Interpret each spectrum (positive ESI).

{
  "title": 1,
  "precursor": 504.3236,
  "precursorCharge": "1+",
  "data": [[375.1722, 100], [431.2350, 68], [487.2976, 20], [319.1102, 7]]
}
Ion formula probably C29H47NO4P+. Eluted at 6.1 min.
Candidates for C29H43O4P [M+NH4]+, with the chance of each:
  CC(C)(C)c1cc2c(c(C(C)(C)C)c1)OP(=O)(O)Oc1c(cc(C(C)(C)C)cc1C(C)(C)C)C2, p=0.47
  something else, p=0.53
Peaks:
  487.2976: C29H44O4P+ (loss of NH3)
  431.2350: C25H36O4P+ (loss of C4H11N)
  375.1722: C21H28O4P+ (loss of C8H19N)
  319.1102: C17H20O4P+ (loss of C12H27N)

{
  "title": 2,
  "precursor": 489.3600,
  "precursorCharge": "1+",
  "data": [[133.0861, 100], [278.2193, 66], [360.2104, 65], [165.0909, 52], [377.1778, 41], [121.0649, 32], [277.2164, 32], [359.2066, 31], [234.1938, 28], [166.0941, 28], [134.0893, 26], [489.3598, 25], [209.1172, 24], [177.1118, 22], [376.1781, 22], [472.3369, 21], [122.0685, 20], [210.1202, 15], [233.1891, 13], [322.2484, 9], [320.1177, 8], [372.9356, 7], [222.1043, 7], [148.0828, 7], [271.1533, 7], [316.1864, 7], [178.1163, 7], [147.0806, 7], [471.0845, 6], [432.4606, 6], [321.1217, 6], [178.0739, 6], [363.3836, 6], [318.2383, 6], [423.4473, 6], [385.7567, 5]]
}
Composition C26H50NO7+; not identified further. The selected precursor is its M+1 isotope peak. Eluted at 6.1 min.

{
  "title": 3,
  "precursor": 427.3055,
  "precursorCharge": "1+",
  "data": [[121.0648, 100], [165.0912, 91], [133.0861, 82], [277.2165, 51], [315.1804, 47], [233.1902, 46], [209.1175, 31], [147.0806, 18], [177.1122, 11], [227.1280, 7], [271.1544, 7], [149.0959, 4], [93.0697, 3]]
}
Tentatively CC(C)(C)CC(C)(C)c1ccc(OCCOCCOCCOCCOCCO)cc1 (C24H42O6, [M+H]+). Likely class: Benzene and substituted derivatives. Eluted at 6.2 min.
Candidates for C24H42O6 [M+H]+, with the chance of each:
  CC(C)(C)CC(C)(C)c1ccc(OCCOCCOCCOCCOCCO)cc1, p=0.69
  CCCCCC(C)(C)c1ccc(OCCOCCOCCOCCOCCO)cc1, p=0.04
  something else, p=0.27
Peaks:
  315.1804: C16H27O6+ (loss of C8H16)
  277.2165: C18H29O2+ (loss of C6H14O4)
  271.1544: C14H23O5+ (loss of C10H20O)
  233.1902: C16H25O+ (loss of C8H18O5)
  227.1280: C12H19O4+
  209.1175: C12H17O3+
  165.0912: C10H13O2+
  147.0806: C10H11O+
  121.0648: C8H9O+

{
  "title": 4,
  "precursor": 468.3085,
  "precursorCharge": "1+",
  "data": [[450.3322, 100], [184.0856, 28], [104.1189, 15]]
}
Composition C22H47NO7P+; not identified further. A better scan would help confirm this. Some main peaks are unassigned, so the spectrum may be mixed. Eluted at 6.2 min.

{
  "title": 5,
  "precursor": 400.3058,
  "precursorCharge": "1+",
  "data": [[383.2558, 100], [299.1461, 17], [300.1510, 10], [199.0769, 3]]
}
Ion formula probably C22H42NO5+. Some main peaks are unassigned, so the spectrum may be mixed. Eluted at 6.3 min.

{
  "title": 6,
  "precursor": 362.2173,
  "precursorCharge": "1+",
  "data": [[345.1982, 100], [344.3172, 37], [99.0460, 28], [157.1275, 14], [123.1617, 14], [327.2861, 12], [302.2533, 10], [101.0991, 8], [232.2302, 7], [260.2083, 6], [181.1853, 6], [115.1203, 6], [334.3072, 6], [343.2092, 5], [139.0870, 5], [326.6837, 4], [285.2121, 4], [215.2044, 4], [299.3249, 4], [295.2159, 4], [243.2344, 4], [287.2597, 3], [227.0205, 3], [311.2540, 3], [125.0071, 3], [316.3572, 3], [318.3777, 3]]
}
Composition C17H32NO7+; not identified further. A better scan would help confirm this. Eluted at 6.3 min.

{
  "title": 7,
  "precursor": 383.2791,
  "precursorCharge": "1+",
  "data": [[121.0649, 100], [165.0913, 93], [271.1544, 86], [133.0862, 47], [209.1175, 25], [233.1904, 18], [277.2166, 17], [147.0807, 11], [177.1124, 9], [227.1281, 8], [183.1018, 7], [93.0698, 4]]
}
[M+H]+ of C22H38O5, probably Triton X-45(n=4), CC(C)(C)CC(C)(C)c1ccc(OCCOCCOCCOCCO)cc1. Likely class: Benzene and substituted derivatives. Eluted at 6.3 min.
Candidates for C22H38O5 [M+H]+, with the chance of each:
  Triton X-45(n=4), CC(C)(C)CC(C)(C)c1ccc(OCCOCCOCCOCCO)cc1, p=0.75
  something else, p=0.25
Peaks:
  277.2166: C18H29O2+ (loss of C4H10O3)
  271.1544: C14H23O5+ (loss of C8H16)
  233.1904: C16H25O+ (loss of C6H14O4)
  227.1281: C12H19O4+ (loss of C10H20O)
  209.1175: C12H17O3+ (loss of C10H22O2)
  183.1018: C10H15O3+
  165.0913: C10H13O2+
  147.0807: C10H11O+
  121.0649: C8H9O+

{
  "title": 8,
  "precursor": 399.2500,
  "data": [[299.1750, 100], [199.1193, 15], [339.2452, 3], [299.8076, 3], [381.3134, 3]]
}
Composition C18H40O7P+; not identified further. A better scan would help confirm this. Eluted at 6.3 min.

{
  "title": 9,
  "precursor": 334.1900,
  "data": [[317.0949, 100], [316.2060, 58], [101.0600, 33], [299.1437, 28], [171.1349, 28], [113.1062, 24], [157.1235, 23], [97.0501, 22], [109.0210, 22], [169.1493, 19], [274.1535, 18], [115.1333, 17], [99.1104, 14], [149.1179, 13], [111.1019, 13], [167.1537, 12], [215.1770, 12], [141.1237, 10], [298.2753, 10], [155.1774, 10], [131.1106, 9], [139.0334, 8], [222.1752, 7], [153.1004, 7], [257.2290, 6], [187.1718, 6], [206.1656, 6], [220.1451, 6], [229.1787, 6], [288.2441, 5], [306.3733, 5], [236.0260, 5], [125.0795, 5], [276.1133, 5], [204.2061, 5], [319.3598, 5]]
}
Fragments with one fitting formula: 167.1537 C10H19N2+, 149.1179 C7H17O3+, 101.0600 C5H9O2+. Eluted at 6.3 min.

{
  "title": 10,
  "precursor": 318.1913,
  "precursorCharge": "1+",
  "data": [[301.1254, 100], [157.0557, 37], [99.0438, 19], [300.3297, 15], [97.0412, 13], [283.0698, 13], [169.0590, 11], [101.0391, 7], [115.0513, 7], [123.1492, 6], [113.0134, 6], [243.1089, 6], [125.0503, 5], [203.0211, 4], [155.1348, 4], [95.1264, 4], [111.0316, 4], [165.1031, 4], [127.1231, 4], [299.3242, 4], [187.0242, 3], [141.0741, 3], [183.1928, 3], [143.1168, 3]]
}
Composition C15H28NO6+; not identified further. A better scan would help confirm this. Some main peaks are unassigned, so the spectrum may be mixed. Eluted at 6.4 min.

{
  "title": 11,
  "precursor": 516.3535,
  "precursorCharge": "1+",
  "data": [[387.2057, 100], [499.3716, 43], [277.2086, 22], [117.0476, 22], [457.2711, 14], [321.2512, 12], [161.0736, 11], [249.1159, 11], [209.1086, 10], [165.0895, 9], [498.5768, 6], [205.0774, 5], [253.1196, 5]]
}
Composition C27H50NO8+; not identified further. A better scan would help confirm this. Some main peaks are unassigned, so the spectrum may be mixed. Eluted at 6.4 min.

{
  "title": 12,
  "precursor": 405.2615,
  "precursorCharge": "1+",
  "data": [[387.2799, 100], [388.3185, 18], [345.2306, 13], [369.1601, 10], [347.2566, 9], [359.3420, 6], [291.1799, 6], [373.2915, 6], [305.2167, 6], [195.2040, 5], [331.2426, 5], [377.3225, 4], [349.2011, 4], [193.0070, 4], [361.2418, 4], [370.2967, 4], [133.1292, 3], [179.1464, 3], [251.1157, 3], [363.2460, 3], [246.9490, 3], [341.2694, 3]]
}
Ion formula probably C22H38NaO5+. This ion alone may not settle the call. Eluted at 6.4 min.

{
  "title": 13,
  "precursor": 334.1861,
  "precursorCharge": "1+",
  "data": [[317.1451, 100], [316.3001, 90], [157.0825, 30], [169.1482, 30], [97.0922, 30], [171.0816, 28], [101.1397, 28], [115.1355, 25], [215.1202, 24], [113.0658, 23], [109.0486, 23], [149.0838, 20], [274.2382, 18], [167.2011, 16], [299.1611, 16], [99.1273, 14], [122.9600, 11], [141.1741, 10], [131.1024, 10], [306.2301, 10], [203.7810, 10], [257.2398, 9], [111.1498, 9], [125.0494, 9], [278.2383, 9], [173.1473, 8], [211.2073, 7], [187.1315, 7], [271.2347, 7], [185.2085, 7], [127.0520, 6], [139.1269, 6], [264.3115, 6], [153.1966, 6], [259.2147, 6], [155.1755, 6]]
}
Composition C15H28NO7+; not identified further. A better scan would help confirm this. Eluted at 6.5 min.

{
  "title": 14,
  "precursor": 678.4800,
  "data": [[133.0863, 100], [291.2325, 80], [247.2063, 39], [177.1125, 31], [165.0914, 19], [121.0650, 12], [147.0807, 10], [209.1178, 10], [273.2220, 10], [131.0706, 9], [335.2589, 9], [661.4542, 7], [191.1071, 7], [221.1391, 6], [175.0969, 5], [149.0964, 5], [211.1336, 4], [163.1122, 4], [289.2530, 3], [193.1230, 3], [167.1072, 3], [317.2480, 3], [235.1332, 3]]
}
Tentatively CCCCCCCCCc1ccc(OCCOCCOCCOCCOCCOCCOCCOCCOCCOCCO)cc1 or a related isomer (C35H64O11, [M+NH4]+). Eluted at 6.5 min.
Candidates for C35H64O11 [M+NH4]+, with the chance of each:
  CCCCCCCCCc1ccc(OCCOCCOCCOCCOCCOCCOCCOCCOCCOCCO)cc1, p=0.27
  CCCCCCC(C)(C)c1ccc(OCCOCCOCCOCCOCCOCCOCCOCCOCCOCCO)cc1, p=0.16
  CC(C)CC(C)CC(C)c1ccc(OCCOCCOCCOCCOCCOCCOCCOCCOCCOCCO)cc1, p=0.04
  something else, p=0.53
Peaks:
  661.4542: C35H65O11+ (loss of NH3)
  335.2589: C21H35O3+
  291.2325: C19H31O2+
  273.2220: C19H29O+
  247.2063: C17H27O+
  221.1391: C10H21O5+
  211.1336: C12H19O3+
  209.1178: C12H17O3+
  191.1071: C12H15O2+
  177.1125: C8H17O4+
  175.0969: C8H15O4+
  165.0914: C10H13O2+
  149.0964: C10H13O+
  147.0807: C10H11O+
  133.0863: C6H13O3+
  131.0706: C6H11O3+
  121.0650: C8H9O+

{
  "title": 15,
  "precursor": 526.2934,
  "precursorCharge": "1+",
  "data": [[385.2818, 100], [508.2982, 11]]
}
Ion formula probably C27H45NO7P+. A better scan would help confirm this. Eluted at 6.6 min.

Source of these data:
Sample origin: Homo sapiens
Mass spectrometer: LTQ Velos ETD
Sample metadata: material: blood plasma; clinical group: reference population, no known metabolic disease; method: LC-MS/MS lipidomics positive mode
Title: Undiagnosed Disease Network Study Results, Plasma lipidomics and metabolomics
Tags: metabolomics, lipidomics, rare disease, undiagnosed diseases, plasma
